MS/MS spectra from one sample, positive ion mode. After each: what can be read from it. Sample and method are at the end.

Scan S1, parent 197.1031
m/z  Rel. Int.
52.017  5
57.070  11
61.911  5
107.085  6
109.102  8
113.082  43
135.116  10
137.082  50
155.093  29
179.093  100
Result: Best ion formula, uncertain: C8H13N4O2+. This ion alone may not settle the call. Confidence 0.77. Elutes at 0.1 min.
Annotated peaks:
  m/z 57.070 C4H9+
  m/z 113.082 C4H9N4+ loss of C4H4O2
  m/z 137.082 C6H9N4+ loss of C2H4O2
  m/z 155.093 C6H11N4O+ loss of C2H2O
  m/z 179.093 C8H11N4O+ loss of H2O

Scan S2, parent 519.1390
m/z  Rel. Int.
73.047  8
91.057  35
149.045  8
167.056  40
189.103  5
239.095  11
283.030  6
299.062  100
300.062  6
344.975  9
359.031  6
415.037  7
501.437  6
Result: Reads as siloxane background ion. Confidence 0.95. Elutes at 0.4 min.

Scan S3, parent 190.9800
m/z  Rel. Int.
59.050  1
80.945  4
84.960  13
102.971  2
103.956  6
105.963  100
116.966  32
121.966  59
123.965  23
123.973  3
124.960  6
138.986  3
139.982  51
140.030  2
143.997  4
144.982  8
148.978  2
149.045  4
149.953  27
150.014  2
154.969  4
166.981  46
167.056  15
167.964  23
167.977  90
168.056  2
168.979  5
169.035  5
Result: Reads as inorganic or metal-containing ion. Confidence 0.80. Elutes at 0.6 min.

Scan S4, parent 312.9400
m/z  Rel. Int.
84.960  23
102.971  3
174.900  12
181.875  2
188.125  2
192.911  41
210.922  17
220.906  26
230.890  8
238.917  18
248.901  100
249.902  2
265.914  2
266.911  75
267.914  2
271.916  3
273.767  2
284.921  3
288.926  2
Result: Reads as inorganic or metal-containing ion. Confidence 0.80. Elutes at 0.6 min.

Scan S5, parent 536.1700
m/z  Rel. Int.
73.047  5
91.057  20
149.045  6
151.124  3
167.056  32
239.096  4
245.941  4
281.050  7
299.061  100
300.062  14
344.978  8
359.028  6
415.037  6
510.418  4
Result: Reads as siloxane background ion. Confidence 0.95. Elutes at 0.6 min.

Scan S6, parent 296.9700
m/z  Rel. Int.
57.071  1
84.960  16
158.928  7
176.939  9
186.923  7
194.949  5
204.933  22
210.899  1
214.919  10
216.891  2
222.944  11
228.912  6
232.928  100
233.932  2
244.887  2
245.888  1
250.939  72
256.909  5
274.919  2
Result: Reads as inorganic or metal-containing ion. Confidence 0.80. Elutes at 0.6 min.

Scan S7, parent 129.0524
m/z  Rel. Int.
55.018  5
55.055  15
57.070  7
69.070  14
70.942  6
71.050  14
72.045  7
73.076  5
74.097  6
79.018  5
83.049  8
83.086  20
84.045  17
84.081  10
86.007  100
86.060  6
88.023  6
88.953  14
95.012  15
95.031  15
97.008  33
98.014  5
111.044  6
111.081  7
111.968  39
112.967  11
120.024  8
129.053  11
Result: Best ion formula, uncertain: C4H10NaO3+. This spectrum alone may not be enough to confirm it. Much of the strong signal is not assigned to this ion. Elutes at 0.7 min.

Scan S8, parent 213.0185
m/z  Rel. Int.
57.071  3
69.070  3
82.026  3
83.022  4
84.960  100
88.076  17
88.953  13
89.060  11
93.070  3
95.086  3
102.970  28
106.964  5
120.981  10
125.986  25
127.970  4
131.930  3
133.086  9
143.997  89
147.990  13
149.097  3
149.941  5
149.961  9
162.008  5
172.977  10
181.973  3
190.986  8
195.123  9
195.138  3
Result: Reads as inorganic or metal-containing ion. A better scan would help confirm this. Confidence 0.77. Elutes at 0.7 min.

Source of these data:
Mass spectrometer: Q Exactive
Run type: blank
Method: C18 positive ESI, Q Exactive
Dataset: Amerindians UrbanizationGradient
Tags: feces, urine, skin, urban
MassIVE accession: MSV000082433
